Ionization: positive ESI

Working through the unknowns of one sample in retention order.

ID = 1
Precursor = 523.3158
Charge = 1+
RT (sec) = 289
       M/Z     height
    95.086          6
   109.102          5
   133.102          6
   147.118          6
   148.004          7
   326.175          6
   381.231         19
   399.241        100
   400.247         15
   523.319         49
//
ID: By mass alone: 147.118 C11H15+, 133.102 C10H13+, 109.102 C8H13+, 95.086 C7H11+. Ranked ion formulas (unconfirmed): C31H43N2O5+ (score 0.27, explains 88%).

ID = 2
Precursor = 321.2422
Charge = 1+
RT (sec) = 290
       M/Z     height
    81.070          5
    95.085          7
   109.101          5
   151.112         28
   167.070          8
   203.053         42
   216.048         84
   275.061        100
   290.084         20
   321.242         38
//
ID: Likely formula C20H32O3 ([M+H]+, ion C20H33O3+). Much of the strong signal is not assigned to this ion.

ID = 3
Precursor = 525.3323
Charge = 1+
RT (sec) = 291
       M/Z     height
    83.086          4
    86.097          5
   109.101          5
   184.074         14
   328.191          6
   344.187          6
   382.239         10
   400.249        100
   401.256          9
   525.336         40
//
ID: By mass alone: 109.101 C8H13+. Ranked ion formulas (unconfirmed): C31H45N2O5+ (score 0.32, explains 83%).

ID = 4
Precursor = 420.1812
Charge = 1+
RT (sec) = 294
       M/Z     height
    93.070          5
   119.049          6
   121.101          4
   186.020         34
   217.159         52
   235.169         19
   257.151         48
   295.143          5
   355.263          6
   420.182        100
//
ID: Likely formula C20H31NO5S ([M+Na]+, ion C20H31NNaO5S+). (p = 0.73)

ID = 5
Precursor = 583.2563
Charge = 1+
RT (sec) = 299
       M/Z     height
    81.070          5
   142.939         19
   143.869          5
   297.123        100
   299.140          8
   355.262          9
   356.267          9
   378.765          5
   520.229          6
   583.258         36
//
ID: Ion formula probably C33H35N4O6+. (p = 0.70)

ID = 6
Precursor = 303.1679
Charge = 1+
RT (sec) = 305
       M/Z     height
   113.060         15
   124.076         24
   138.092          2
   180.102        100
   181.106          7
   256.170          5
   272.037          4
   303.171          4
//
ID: By mass alone: 124.076 C7H10NO+, 113.060 C6H9O2+. Ranked ion formulas (unconfirmed): C10H28N2O6P+ (score 0.11, explains 71%).

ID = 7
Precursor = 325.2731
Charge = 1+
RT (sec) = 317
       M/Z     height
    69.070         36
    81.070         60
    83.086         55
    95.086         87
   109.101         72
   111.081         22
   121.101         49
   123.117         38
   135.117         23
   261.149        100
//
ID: Composition C20H37O3+; not identified further. (p = 0.99)

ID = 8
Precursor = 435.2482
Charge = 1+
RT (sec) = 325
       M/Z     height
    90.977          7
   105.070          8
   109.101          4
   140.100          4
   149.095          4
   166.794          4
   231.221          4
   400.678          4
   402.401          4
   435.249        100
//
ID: Ion formula probably C23H35N2O6+. This ion alone may not settle the call.

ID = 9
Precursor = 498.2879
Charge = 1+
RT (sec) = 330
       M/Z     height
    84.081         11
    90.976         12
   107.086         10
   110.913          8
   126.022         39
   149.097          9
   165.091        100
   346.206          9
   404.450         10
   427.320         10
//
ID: Likely formula C26H43NO6S ([M+H]+, ion C26H44NO6S+). Class: Prenol lipids. (p = 0.78).
Possible structures for C26H43NO6S [M+H]+ (probability): Cc1c(C)c2c(c(C)c1O)CCC(C)(CCCC(C)CCCC(C)C(=O)NCCS(=O)(=O)O)O2 (in silico), p=16% | something else, p=84%

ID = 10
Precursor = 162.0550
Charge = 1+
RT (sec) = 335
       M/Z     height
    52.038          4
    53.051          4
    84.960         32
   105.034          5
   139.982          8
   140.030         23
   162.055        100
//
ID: Ion formula probably C9H8NO2+.

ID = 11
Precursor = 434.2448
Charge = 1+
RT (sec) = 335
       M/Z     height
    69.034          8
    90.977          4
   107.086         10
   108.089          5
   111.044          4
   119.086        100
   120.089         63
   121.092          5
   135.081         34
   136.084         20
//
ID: By mass alone: 135.081 C9H11O+, 119.086 C9H11+, 107.086 C8H11+, 69.034 C4H5O+. Ranked ion formulas (unconfirmed): C26H32N3O3+ (score 0.09, explains 80%).

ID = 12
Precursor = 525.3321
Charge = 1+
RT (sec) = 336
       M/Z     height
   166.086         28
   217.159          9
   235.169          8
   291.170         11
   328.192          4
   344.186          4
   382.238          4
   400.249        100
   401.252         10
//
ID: Ranked ion formulas (unconfirmed): C31H45N2O5+ (score 0.52, explains 91%).

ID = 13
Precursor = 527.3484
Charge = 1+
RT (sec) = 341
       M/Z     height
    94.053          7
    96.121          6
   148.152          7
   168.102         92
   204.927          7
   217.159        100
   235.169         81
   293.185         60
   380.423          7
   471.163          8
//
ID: Ranked ion formulas (unconfirmed): C31H47N2O5+ (score 0.29, explains 72%).

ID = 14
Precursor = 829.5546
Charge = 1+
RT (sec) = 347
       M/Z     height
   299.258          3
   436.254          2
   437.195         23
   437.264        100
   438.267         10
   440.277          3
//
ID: Tentatively the lipid PC 38:6 (C46H80NO8P, [M+Na]+). What was isolated is the M+1 isotope of that ion. (p = 0.57)

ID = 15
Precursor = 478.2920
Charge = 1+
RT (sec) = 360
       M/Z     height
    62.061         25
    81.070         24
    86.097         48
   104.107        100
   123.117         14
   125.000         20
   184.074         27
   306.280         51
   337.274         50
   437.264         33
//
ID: Mass differences fit C2H8NO4P to 337.274. Ion formula probably C23H45NO7P+. Class: Glycerophospholipids. (p = 0.69)

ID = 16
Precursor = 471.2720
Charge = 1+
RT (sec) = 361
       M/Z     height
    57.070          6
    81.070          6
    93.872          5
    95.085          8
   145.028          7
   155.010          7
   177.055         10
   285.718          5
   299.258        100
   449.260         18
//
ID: Probably LPG 15:0, C21H43O9P, as [M+H]+. (p = 0.84)

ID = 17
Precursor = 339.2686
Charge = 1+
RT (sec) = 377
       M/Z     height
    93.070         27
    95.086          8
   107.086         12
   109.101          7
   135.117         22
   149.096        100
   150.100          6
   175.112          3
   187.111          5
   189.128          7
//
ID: By mass alone: 149.096 C10H13O+, 135.117 C10H15+, 107.086 C8H11+, 95.086 C7H11+, 93.070 C7H9+. Ranked ion formulas (unconfirmed): C24H35O+ (score 0.85, explains 93%).

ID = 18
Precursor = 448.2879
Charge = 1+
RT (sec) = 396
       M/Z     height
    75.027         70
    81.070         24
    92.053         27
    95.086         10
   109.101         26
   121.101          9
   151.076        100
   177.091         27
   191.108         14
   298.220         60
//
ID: Likely formula C26H41NO3S ([M+H]+, ion C26H42NO3S+). (p = 0.88).
Possible structures for C26H41NO3S [M+H]+ (probability): CSCCNC(=O)C(C)CCCC(C)=CCCC1(C)CCc2cc(O)c(C)c(C)c2O1 (in silico), p=16% | something else, p=84%

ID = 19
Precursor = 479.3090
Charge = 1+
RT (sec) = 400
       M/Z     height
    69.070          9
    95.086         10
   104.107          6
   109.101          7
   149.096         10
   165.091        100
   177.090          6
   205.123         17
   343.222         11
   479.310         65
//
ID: By mass alone: 109.101 C8H13+, 104.107 C5H14NO+, 95.086 C7H11+, 69.070 C5H9+.

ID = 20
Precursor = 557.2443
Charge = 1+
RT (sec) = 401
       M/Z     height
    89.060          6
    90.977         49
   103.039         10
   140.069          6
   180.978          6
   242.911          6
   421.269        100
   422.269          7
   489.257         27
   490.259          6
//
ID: By mass alone: 103.039 C4H7O3+, 89.060 C4H9O2+.

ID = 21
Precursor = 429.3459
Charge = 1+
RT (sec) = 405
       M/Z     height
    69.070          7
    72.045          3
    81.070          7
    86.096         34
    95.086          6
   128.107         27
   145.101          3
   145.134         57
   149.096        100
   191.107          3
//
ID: By mass alone: 149.096 C10H13O+, 145.134 C7H17N2O+, 128.107 C7H14NO+, 86.096 C5H12N+, 81.070 C6H9+. Commonly read as 86.096 (leucine or isoleucine immonium), though other structures fit. Ranked ion formulas (unconfirmed): C27H45N2O2+ (score 0.21, explains 92%).

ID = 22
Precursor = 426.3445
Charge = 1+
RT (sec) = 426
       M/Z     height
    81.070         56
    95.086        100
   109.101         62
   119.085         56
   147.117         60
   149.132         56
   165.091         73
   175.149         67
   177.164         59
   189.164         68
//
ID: Ion formula probably C29H45O2+. What was isolated is the M+1 isotope of that ion. (p = 0.74)

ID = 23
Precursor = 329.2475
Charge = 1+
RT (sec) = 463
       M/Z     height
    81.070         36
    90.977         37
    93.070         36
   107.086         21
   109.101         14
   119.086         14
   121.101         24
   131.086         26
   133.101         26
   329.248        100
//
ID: Composition C22H33O2+; not identified further. (p = 1.00)
